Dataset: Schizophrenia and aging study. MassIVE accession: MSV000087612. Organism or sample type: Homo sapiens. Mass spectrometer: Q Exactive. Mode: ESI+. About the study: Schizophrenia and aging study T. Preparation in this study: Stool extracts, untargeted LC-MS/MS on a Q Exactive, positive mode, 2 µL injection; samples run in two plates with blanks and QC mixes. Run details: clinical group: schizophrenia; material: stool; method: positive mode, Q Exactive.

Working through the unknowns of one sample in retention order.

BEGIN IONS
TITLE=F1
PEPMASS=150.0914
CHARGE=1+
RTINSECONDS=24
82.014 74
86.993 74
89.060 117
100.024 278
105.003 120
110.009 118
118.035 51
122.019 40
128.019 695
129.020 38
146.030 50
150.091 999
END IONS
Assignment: Ion formula probably C9H12NO+. A better scan would help confirm this. Some main peaks are unassigned, so the spectrum may be mixed.

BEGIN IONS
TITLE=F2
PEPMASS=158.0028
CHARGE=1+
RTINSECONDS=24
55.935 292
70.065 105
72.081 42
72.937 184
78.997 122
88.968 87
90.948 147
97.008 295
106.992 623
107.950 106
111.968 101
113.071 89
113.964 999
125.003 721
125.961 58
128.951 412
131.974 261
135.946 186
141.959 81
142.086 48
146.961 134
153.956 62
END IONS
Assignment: Probably not a sample metabolite as such: iron adduct ion, FeC5H10O2+. A better scan would help confirm this. Confidence 0.95.

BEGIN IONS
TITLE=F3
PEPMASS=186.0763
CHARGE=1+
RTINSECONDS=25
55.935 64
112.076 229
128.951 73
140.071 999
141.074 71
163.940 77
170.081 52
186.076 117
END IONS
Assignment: Precursor loses CH2O2 to 140.071, C2H2O3 to 112.076. Composition C8H12NO4+; not identified further. A better scan would help confirm this. Confidence 0.98.
Possible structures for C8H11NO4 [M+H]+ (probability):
1-(2-oxopropanoyl)pyrrolidine-2-carboxylic acid, CC(=O)C(=O)N1CCCC1C(=O)O 0.21
not listed 0.79

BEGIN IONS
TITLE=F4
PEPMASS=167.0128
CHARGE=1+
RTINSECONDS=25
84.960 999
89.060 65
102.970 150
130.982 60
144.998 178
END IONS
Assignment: Likely inorganic or metal-containing ion. Confidence 0.80.

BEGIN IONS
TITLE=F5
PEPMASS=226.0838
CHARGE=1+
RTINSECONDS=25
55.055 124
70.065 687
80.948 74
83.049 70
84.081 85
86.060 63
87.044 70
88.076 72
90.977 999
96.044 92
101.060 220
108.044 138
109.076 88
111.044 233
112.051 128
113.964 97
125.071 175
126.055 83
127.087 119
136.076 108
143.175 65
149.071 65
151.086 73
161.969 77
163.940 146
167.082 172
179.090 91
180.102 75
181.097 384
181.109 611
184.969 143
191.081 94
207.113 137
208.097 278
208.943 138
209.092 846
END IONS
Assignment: Ion formula probably C12H13NNaO2+. Another ion of the same compound would help confirm this. Some main peaks are unassigned, so the spectrum may be mixed.

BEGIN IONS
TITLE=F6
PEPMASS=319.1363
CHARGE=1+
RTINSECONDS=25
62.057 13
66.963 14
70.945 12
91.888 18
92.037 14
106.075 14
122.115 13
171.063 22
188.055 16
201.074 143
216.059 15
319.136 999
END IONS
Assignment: Peaks explained: 201.074 C7H14NaO5+, 171.063 C6H12NaO4+. Ion formula probably C12H24NaO8+. Confidence 0.86.

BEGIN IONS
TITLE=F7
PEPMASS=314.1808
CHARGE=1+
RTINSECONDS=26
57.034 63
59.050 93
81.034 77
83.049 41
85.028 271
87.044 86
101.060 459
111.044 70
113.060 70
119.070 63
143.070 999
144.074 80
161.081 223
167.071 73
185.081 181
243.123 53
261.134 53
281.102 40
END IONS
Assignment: Peaks explained: 143.070 C7H11O3+, 101.060 C5H9O2+, 85.028 C4H5O2+. Ion C12H28NO8+, likely [M+NH4]+ of C12H24O8; structure open. Confidence 0.80.

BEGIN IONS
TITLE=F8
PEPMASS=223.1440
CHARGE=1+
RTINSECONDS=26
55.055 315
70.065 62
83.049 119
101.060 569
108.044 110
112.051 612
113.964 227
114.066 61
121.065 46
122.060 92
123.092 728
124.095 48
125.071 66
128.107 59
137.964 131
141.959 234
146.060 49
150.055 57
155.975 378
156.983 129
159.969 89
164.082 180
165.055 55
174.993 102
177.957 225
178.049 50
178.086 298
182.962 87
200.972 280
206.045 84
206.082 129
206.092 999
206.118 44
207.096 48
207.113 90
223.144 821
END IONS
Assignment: Precursor loses C2H7N to 178.086. Main product ions: 123.092 C7H11N2+, 101.060 C5H9O2+. Ion formula probably C12H19N2O2+.

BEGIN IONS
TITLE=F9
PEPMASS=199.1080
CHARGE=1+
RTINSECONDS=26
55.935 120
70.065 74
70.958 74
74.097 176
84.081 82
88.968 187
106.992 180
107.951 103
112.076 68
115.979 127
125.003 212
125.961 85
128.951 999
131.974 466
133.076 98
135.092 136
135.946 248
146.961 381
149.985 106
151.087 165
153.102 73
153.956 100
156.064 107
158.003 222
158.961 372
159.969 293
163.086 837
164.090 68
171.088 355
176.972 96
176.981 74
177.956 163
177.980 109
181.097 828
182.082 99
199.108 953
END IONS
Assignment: Precursor loses H2O to 181.097, 2 H2O to 163.086, CH2O2 + H2O to 135.092. Peaks explained: 181.097 C9H13N2O2+, 163.086 C9H11N2O+, 74.097 C4H12N+. Ion formula probably C9H15N2O3+. Some main peaks are unassigned, so the spectrum may be mixed.

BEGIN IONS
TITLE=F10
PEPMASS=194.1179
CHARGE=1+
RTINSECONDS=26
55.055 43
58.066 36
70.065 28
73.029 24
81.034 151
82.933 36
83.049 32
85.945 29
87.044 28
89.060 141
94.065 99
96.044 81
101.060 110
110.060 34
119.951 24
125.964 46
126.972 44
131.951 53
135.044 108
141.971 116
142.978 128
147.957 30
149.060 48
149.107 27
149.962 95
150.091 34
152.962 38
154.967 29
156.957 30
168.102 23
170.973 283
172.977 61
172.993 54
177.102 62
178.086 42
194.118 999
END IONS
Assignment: Precursor loses C2H7N to 149.060, C3H9N to 135.044. Composition C11H16NO2+; not identified further. A better scan would help confirm this.

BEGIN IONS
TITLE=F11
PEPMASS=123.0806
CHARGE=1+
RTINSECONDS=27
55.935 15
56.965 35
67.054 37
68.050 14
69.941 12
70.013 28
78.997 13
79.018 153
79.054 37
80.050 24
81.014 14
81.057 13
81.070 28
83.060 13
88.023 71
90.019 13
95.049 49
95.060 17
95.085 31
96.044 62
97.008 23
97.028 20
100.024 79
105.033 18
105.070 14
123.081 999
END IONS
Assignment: Precursor loses CO to 95.085, C2H4 to 95.049, C2H2O to 81.070. Peaks explained: 95.049 C6H7O+, 79.054 C6H7+, 79.018 C5H3O+. Ion C8H11O+, likely [M+H]+ of C8H10O; structure open.

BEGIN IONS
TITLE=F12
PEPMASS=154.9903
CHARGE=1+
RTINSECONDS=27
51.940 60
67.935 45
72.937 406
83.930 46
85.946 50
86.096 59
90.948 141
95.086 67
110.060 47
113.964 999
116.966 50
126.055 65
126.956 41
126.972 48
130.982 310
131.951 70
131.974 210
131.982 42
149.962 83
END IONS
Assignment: Likely inorganic or metal-containing ion. Confidence 0.80.

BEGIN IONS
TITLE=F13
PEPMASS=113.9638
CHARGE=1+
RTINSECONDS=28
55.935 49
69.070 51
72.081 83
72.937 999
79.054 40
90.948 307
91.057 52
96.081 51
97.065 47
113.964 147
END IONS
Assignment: Probably not a sample metabolite as such: iron adduct ion, FeC2H4NO+. Confidence 0.97.

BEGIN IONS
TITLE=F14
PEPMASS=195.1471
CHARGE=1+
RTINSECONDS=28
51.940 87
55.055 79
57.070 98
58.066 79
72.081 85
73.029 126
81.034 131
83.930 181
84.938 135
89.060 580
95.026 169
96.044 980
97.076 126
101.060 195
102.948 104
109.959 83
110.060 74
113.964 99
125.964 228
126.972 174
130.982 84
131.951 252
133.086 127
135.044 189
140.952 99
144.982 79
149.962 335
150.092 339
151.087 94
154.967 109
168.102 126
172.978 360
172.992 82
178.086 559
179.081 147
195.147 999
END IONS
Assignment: Ion formula probably C9H20N2NaO+. Another ion of the same compound would help confirm this.

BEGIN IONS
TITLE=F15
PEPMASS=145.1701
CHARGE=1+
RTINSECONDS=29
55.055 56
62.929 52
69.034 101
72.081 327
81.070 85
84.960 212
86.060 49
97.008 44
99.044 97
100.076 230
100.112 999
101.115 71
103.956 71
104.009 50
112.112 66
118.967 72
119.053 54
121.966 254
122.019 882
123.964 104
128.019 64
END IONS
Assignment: Precursor loses C2H7N to 100.112. Fragments: 100.112 C6H14N+, 72.081 C4H10N+, 55.055 C4H7+. Ion C8H21N2+, likely [M+H]+ of C8H20N2; structure open. Some main peaks are unassigned, so the spectrum may be mixed.

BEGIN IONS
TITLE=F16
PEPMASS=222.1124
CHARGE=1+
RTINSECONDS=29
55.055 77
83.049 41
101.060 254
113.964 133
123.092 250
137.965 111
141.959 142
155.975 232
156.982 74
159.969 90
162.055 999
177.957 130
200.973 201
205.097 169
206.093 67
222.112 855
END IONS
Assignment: Assigned ions: 162.055 C9H8NO2+, 101.060 C5H9O2+. Ion formula probably C12H16NO3+.
